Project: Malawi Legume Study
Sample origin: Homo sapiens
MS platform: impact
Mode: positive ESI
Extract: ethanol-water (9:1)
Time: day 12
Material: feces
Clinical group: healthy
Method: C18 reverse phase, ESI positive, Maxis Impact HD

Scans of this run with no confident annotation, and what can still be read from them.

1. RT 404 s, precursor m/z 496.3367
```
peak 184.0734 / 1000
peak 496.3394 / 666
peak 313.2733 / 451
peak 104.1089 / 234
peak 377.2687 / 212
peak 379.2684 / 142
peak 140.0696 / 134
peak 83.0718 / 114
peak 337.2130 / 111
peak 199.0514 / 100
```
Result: Ion formula C24H51NO7P+; adduct and structure open. A better scan would help confirm this.
Peaks: m/z 140.0696 C7H10NO2+; m/z 184.0734 C5H15NO4P+; m/z 199.0514 C9H12O3P+; m/z 313.2733 C19H37O3+ loss of C5H14NO4P; m/z 337.2130 C16H34O5P+ loss of C8H17NO2; m/z 377.2687 C23H37O4+ loss of CH14NO3P; m/z 496.3394 C24H51NO7P+ (precursor)

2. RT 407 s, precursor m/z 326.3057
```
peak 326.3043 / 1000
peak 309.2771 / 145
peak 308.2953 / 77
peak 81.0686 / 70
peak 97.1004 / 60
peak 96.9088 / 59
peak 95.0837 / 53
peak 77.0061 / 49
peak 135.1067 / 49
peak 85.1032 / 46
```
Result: Tentatively the lipid NAE 18:1 (C20H39NO2, [M+H]+).

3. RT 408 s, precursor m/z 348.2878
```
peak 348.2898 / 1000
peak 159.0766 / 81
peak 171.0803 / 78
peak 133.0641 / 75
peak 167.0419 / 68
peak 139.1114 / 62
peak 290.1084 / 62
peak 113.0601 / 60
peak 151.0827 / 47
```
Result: Tentative composition C22H38NO2+. A better scan would help confirm this.
Peaks: m/z 113.0601 C6H9O2+; m/z 133.0641 C9H9O+; m/z 139.1114 C9H15O+; m/z 171.0803 C12H11O+ loss of C10H27NO; m/z 348.2898 C22H38NO2+ (precursor)

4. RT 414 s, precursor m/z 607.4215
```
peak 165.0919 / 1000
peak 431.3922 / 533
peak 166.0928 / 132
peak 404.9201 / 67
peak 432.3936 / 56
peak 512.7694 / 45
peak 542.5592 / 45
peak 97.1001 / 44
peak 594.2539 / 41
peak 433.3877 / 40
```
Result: Tentative composition C35H59O8+. A better scan would help confirm this.
Peaks: m/z 97.1001 C7H13+; m/z 165.0919 C10H13O2+

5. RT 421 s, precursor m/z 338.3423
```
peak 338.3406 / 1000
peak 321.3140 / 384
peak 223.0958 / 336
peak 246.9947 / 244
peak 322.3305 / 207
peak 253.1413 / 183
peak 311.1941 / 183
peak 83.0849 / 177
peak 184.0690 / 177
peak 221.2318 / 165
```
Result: Ion C22H44NO+, likely [M+H]+ of C22H43NO; structure open.

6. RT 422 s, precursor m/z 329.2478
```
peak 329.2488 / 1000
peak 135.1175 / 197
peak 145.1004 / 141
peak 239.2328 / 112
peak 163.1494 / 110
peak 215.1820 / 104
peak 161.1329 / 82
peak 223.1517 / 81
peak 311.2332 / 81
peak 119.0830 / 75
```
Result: Ion formula C22H33O2+; adduct and structure open.

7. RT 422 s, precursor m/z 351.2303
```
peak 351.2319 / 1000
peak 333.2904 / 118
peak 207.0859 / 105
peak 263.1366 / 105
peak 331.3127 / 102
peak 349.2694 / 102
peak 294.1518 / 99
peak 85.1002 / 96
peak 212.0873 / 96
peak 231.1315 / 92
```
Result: Ion formula C22H32NaO2+; adduct and structure open. Another ion of the same compound would help confirm this.

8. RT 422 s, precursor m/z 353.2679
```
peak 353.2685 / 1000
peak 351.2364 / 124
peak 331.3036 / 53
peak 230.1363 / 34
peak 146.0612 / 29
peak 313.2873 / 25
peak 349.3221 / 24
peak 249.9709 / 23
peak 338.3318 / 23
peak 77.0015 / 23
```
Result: Tentative composition C21H37O4+. A better scan would help confirm this.

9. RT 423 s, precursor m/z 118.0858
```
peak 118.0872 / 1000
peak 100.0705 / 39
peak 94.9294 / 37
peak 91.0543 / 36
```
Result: Tentative composition C5H12NO2+.

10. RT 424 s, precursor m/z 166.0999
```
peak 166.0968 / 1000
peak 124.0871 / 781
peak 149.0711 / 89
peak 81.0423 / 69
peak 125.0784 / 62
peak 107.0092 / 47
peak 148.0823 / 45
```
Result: Ion C8H12N3O+, likely [M+H]+ of C8H11N3O; structure open.
Candidates for C8H11N3O [M+H]+, with the chance of each: CC(=O)Nc1ccc(C)c(N)n1 (in silico): 0.08; N-(2,4-diaminophenyl)acetamide, CC(=O)Nc1ccc(N)cc1N: 0.08; CC(=O)Nc1nc(N)ccc1C (in silico): 0.04; CC(=O)Nc1cc(C)cc(N)n1 (in silico): 0.04; not listed: 0.76
Peaks: m/z 124.0871 C6H10N3+ loss of C2H2O; m/z 149.0711 C8H9N2O+ loss of NH3; m/z 166.0968 C8H12N3O+ (precursor)

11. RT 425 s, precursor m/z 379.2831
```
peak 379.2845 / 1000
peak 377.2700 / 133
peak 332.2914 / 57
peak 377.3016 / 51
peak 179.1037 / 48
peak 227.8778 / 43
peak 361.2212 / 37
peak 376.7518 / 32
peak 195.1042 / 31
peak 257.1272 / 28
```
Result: Tentative composition C23H39O4+. A better scan would help confirm this.

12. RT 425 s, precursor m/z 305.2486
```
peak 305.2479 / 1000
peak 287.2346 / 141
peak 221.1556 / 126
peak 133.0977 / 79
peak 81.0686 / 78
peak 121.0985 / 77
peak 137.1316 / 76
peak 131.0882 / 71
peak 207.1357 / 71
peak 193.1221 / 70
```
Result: Ion formula C20H33O2+; adduct and structure open. A better scan would help confirm this.

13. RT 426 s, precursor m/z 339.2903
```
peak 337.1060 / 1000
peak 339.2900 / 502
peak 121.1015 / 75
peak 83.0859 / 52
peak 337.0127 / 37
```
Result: Ion formula C21H39O3+; adduct and structure open. A better scan would help confirm this. Much of the strong signal is not assigned to this ion.

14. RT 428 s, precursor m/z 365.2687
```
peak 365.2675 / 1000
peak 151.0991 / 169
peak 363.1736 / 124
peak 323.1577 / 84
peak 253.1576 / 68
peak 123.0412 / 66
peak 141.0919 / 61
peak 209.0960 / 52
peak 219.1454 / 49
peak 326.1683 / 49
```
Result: Tentative composition C22H37O4+. A better scan would help confirm this.

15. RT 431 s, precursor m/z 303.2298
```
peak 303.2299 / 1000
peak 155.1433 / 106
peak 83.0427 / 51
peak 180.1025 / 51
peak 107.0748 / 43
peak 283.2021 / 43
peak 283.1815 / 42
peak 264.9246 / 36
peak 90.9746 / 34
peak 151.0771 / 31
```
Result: Tentative composition C20H31O2+. A better scan would help confirm this.

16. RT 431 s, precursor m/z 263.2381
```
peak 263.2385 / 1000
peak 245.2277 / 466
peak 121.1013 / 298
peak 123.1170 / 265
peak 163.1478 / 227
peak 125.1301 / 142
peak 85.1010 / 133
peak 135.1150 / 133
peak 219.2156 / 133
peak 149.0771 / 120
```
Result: Ion formula C18H31O+; adduct and structure open.

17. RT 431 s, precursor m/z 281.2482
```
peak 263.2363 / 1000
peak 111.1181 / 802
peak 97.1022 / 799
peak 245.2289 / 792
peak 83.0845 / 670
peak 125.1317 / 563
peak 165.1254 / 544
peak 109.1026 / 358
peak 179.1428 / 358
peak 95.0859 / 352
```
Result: Ion C18H33O2+, likely [M+H]+ of C18H32O2; structure open. Likely class: Fatty Acyls.
Peaks: m/z 83.0845 C6H11+ loss of C12H22O2; m/z 95.0859 C7H11+ loss of C11H22O2; m/z 97.1022 C7H13+ loss of C11H20O2; m/z 125.1317 C9H17+ loss of C9H16O2; m/z 179.1428 C12H19O+ loss of C6H14O; m/z 263.2363 C18H31O+ loss of H2O

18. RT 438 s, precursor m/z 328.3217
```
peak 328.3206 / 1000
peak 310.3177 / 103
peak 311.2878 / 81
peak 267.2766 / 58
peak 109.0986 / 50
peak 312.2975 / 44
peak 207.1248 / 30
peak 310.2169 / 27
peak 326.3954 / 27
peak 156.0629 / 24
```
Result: Tentative composition C20H42NO2+.

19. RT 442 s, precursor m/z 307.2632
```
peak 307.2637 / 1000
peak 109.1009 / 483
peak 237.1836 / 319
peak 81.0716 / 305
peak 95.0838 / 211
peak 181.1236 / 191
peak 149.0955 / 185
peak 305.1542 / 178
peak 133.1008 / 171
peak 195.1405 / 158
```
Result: Ion formula C20H35O2+; adduct and structure open.

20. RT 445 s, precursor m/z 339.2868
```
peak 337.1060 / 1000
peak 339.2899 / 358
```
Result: Tentative composition C21H39O3+. A better scan would help confirm this. Much of the strong signal is not assigned to this ion.

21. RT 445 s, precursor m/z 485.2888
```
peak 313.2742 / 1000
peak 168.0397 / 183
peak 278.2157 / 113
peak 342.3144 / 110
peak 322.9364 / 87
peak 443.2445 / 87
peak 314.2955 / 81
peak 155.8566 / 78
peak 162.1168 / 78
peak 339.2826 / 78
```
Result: Tentatively the lipid LPG 16:0 (C22H45O9P, [M+H]+).
Peaks: m/z 313.2742 C19H37O3+ loss of C3H9O6P

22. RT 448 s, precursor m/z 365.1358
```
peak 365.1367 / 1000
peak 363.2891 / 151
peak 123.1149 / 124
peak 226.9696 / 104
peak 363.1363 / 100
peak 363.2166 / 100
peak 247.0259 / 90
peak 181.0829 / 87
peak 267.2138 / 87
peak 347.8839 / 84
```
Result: Tentative composition C20H22NaO5+. Another ion of the same compound would help confirm this.

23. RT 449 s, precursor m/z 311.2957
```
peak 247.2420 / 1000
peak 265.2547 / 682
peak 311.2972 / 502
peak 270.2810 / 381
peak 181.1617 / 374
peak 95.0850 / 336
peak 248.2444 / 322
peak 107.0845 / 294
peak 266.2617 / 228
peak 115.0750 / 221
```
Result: Ion C20H39O2+, likely [M+H]+ of C20H38O2; structure open.

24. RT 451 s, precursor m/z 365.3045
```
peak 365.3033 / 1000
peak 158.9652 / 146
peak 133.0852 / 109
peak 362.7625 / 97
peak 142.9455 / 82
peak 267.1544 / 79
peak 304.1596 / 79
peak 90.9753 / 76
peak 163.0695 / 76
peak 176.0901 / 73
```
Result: Tentative composition C23H41O3+. A better scan would help confirm this.

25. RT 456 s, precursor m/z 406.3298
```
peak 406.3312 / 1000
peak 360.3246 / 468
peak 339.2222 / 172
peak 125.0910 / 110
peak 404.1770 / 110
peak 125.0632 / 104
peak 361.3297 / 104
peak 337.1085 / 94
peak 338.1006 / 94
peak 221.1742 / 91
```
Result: Tentative composition C25H44NO3+. A better scan would help confirm this.

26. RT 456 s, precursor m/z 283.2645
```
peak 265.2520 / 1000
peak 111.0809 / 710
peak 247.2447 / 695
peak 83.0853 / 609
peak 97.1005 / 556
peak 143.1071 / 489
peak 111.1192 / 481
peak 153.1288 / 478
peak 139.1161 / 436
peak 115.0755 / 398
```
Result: Ion formula C18H35O2+; adduct and structure open.

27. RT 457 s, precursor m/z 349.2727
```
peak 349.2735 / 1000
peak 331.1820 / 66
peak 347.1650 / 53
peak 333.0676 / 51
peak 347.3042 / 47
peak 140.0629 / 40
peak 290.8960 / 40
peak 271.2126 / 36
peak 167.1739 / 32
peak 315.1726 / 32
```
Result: Tentative composition C22H37O3+. A better scan would help confirm this.

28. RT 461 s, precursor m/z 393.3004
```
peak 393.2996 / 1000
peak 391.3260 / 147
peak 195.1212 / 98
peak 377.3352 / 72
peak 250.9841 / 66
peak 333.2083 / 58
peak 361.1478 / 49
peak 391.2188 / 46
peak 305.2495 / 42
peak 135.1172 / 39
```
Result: Tentative composition C24H41O4+. A better scan would help confirm this.

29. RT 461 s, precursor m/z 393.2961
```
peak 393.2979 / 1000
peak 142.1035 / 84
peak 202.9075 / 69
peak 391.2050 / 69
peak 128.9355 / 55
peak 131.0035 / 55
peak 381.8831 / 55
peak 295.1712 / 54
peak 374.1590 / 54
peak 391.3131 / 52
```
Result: Tentative composition C22H42NaO4+. Another ion of the same compound would help confirm this.

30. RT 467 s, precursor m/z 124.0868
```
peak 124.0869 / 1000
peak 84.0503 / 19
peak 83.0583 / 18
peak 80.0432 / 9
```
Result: Tentative composition C6H10N3+.

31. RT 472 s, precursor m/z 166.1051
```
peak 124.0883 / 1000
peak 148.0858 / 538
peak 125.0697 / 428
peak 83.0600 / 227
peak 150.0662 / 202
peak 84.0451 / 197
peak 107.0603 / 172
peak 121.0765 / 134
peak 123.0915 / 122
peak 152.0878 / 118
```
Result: Fragments with one fitting formula: 83.0600 C4H7N2+.

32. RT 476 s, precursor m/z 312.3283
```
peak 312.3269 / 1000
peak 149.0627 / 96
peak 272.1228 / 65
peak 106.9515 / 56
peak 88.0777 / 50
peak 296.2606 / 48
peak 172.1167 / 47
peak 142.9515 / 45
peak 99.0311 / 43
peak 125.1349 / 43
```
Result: Tentative composition C20H42NO+. A better scan would help confirm this.

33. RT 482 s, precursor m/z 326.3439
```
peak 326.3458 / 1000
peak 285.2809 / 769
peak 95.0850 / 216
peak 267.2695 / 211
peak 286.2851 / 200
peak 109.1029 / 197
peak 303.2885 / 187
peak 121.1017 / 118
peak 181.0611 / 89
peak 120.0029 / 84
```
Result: Mass differences fit C3H9N to 267.2695. Fragments with one fitting formula: 121.1017 C9H13+, 95.0850 C7H11+.

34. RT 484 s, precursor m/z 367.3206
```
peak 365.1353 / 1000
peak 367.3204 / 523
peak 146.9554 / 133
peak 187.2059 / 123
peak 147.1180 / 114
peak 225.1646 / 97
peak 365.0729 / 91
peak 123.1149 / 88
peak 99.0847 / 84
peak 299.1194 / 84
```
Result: Tentative composition C23H43O3+. A better scan would help confirm this.
